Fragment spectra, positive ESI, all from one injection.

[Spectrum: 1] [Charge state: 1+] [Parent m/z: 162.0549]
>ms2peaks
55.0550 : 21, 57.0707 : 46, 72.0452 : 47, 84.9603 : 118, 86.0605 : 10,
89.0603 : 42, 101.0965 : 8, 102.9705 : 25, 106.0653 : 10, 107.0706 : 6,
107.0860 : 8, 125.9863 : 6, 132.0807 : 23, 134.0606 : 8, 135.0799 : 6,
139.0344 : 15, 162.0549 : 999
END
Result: Best ion formula, uncertain: C9H8NO2+. The call may need more than this one scan. Eluted at 1.6 min.

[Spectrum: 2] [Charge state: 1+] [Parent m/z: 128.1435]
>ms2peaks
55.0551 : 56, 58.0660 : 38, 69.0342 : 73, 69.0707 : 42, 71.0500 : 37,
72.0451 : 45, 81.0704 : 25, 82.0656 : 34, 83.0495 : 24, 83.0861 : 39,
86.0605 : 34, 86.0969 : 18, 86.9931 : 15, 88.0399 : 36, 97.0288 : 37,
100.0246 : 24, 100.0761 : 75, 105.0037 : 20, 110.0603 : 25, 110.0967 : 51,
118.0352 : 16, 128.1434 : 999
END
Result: Best ion formula, uncertain: C8H18N+. Eluted at 1.6 min.

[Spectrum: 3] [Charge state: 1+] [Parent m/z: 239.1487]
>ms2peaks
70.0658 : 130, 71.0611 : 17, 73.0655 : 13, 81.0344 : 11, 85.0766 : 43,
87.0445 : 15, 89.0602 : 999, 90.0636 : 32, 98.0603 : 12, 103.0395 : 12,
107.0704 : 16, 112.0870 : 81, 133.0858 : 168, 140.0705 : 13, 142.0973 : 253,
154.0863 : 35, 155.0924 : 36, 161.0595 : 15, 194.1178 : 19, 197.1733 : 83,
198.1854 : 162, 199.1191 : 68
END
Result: Fragments with one fitting formula: 142.0973 C6H12N3O+, 133.0858 C6H13O3+, 112.0870 C5H10N3+, 89.0602 C4H9O2+. Commonly read as 133.0858 (polyethylene glycol unit), 89.0602 (polyethylene glycol unit), though other structures fit. Eluted at 1.6 min.

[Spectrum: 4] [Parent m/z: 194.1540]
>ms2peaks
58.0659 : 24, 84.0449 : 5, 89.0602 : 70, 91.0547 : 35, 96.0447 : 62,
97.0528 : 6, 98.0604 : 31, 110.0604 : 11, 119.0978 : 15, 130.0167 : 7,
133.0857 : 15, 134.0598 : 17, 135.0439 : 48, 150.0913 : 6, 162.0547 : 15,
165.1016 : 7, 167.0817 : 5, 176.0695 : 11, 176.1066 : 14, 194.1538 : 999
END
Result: Fragments with one fitting formula: 150.0913 C9H12NO+, 110.0604 C6H8NO+, 98.0604 C5H8NO+, 96.0447 C5H6NO+, 91.0547 C7H7+, 84.0449 C4H6NO+. Commonly read as 91.0547 (benzyl or tropylium), though other structures fit. Eluted at 1.6 min.

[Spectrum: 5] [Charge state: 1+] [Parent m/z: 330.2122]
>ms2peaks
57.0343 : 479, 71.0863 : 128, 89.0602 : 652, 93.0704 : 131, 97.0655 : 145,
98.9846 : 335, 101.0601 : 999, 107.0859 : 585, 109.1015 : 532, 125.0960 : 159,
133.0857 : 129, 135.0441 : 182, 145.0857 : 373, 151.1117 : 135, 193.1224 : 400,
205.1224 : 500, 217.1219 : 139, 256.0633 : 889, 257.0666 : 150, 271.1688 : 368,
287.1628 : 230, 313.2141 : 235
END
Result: Fragments with one fitting formula: 125.0960 C8H13O+, 109.1015 C8H13+, 107.0859 C8H11+, 101.0601 C5H9O2+. Eluted at 1.6 min.

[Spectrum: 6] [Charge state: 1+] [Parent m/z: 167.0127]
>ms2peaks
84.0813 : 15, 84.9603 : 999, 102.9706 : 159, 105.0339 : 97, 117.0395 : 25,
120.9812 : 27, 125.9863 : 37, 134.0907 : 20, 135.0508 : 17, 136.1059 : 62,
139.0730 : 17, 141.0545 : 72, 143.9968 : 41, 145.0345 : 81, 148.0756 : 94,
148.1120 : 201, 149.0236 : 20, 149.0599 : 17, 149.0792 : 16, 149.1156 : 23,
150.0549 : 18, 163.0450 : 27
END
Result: Reads as calcium adduct ion (CaC5H7N2O2+). Estimated probability 0.77. Eluted at 1.6 min.

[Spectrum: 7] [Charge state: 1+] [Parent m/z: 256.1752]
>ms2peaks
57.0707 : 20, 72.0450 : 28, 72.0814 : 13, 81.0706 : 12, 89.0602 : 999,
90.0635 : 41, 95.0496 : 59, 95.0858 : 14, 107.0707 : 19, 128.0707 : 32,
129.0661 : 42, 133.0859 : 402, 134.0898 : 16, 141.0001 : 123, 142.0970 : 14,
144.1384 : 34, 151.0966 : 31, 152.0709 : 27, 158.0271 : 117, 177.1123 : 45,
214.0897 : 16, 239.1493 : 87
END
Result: Likely pentaethylene glycol, OCCOCCOCCOCCOCCO (C10H22O6, [M+NH4]+). Likely class: Organooxygen compounds. Estimated probability 0.87. Eluted at 1.6 min.
Ranked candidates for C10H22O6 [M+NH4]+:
pentaethylene glycol, OCCOCCOCCOCCOCCO, p=0.87
not listed, p=0.13
Annotated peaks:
m/z 89.0602 C4H9O2+ (*CCOCCO)
m/z 95.0496 C6H7O+
m/z 133.0859 C6H13O3+ (*CCOCCOCCO)
m/z 177.1123 C8H17O4+ (*CCOCCOCCOCCO)
m/z 239.1493 C10H23O6+

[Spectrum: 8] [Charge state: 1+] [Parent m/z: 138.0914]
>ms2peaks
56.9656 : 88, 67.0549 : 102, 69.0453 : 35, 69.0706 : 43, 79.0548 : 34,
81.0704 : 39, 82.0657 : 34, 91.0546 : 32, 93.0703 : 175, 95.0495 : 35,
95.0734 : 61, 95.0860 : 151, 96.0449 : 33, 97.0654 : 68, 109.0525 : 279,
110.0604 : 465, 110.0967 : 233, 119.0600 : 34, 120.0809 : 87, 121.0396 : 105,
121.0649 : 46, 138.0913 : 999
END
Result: Likely formula C8H11NO ([M+H]+, ion C8H12NO+). Estimated probability 0.82. Eluted at 1.7 min.
Annotated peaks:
m/z 67.0549 C5H7+
m/z 69.0706 C5H9+
m/z 79.0548 C6H7+
m/z 81.0704 C6H9+
m/z 82.0657 C5H8N+
m/z 91.0546 C7H7+
m/z 93.0703 C7H9+
m/z 95.0495 C6H7O+
m/z 95.0860 C7H11+
m/z 96.0449 C5H6NO+
m/z 97.0654 C6H9O+
m/z 109.0525 C6H7NO+•
m/z 110.0604 C6H8NO+
m/z 110.0967 C7H12N+
m/z 120.0809 C8H10N+
m/z 121.0649 C8H9O+
m/z 138.0913 precursor

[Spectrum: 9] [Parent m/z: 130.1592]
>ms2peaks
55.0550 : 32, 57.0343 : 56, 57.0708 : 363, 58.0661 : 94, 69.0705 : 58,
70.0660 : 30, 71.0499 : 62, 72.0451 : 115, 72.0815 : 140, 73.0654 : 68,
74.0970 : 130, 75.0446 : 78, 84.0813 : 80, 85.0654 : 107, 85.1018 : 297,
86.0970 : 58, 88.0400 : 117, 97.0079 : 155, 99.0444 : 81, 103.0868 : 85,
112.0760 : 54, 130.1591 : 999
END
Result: Best ion formula, uncertain: C8H20N+. The call may need more than this one scan. Estimated probability 0.71. Eluted at 1.7 min.
Annotated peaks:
m/z 55.0550 C4H7+
m/z 57.0708 C4H9+
m/z 58.0661 C3H8N+
m/z 69.0705 C5H9+
m/z 72.0815 C4H10N+
m/z 74.0970 C4H12N+
m/z 85.1018 C6H13+
m/z 86.0970 C5H12N+
m/z 130.1591 precursor

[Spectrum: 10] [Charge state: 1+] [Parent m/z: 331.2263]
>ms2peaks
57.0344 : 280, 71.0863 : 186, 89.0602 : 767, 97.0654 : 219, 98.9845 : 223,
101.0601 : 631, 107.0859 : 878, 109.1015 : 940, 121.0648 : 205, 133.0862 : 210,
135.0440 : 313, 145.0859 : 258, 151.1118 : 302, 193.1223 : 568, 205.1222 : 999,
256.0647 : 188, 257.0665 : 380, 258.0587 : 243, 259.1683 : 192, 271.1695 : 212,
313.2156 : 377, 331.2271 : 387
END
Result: Likely formula C21H30O3 ([M+H]+, ion C21H31O3+). Estimated probability 0.89. Eluted at 1.7 min.
Annotated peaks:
m/z 57.0344 C3H5O+
m/z 71.0863 C5H11+
m/z 97.0654 C6H9O+
m/z 101.0601 C5H9O2+
m/z 107.0859 C8H11+
m/z 109.1015 C8H13+
m/z 121.0648 C8H9O+
m/z 135.0440 C8H7O2+
m/z 145.0859 C7H13O3+
m/z 151.1118 C10H15O+
m/z 193.1223 C12H17O2+
m/z 205.1222 C13H17O2+
m/z 271.1695 C18H23O2+
m/z 313.2156 C21H29O2+
m/z 331.2271 precursor

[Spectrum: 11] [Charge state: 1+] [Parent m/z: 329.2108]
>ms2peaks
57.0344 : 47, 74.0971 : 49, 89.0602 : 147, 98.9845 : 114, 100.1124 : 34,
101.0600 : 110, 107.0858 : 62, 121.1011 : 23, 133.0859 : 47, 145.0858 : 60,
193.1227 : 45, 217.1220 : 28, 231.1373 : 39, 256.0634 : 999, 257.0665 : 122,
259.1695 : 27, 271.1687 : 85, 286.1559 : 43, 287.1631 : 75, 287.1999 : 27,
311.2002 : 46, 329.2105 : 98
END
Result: Likely formula C21H28O3 ([M+H]+, ion C21H29O3+). Much of the strong signal is not assigned to this ion. Eluted at 1.7 min.

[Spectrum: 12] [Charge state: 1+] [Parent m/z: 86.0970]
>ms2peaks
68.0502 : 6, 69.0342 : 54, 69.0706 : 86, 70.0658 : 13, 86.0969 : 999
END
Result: Best ion formula, uncertain: C5H12N+. Estimated probability 0.74. Eluted at 1.7 min.
Ranked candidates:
Piperidine, C1CCNCC1 as [M+H]+, p=0.14
methyl-methylidene-propan-2-ylazanium, C=[N+](C)C(C)C as [M]+, p=0.08
2-methylbutan-1-imine, CCC(C)C=N as [M+H]+, p=0.03
not listed, p=0.75
Annotated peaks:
m/z 69.0706 C5H9+
m/z 70.0658 C4H8N+
m/z 86.0969 precursor

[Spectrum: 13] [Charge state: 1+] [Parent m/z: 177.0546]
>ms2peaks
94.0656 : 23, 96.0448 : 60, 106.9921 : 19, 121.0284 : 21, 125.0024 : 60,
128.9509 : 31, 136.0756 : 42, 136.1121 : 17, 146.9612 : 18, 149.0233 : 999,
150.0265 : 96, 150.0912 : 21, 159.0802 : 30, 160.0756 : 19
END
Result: Best ion formula, uncertain: C10H9O3+. Possibly formed in the source. Estimated probability 0.85. Eluted at 1.7 min.
Annotated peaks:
m/z 149.0233 C8H5O3+

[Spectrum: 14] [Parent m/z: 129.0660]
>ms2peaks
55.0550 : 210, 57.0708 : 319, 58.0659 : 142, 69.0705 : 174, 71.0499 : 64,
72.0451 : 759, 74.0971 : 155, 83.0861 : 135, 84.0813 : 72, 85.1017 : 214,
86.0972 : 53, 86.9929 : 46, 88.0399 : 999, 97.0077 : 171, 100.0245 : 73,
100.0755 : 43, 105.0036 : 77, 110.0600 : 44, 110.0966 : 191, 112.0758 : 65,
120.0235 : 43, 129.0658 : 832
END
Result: Best ion formula, uncertain: C5H9N2O2+. Estimated probability 0.84. Eluted at 1.7 min.
Annotated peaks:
m/z 55.0550 C4H7+
m/z 57.0708 C4H9+
m/z 58.0659 C3H8N+
m/z 71.0499 C4H7O+
m/z 72.0451 C3H6NO+
m/z 88.0399 C3H6NO2+
m/z 129.0658 precursor

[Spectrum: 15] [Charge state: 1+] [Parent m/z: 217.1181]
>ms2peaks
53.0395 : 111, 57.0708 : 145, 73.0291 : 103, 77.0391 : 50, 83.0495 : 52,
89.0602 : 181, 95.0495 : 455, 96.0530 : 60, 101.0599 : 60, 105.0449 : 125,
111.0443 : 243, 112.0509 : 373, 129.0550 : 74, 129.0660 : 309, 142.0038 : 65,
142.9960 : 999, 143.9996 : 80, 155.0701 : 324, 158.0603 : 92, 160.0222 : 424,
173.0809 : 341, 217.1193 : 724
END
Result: Fragments with one fitting formula: 173.0809 C8H13O4+, 155.0701 C8H11O3+, 129.0660 C5H9N2O2+, 129.0550 C6H9O3+, 111.0443 C6H7O2+, 101.0599 C5H9O2+, 95.0495 C6H7O+, 89.0602 C4H9O2+, 83.0495 C5H7O+. Commonly read as 89.0602 (polyethylene glycol unit), though other structures fit. Eluted at 1.7 min.

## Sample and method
Species named by the depositors: Water
Preparation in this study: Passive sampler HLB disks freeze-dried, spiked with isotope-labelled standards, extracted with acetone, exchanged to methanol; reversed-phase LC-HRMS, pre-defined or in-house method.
Method: in-house method, reversed-phase LC-HRMS
Material: river water passive sampler extract
Keywords: Network
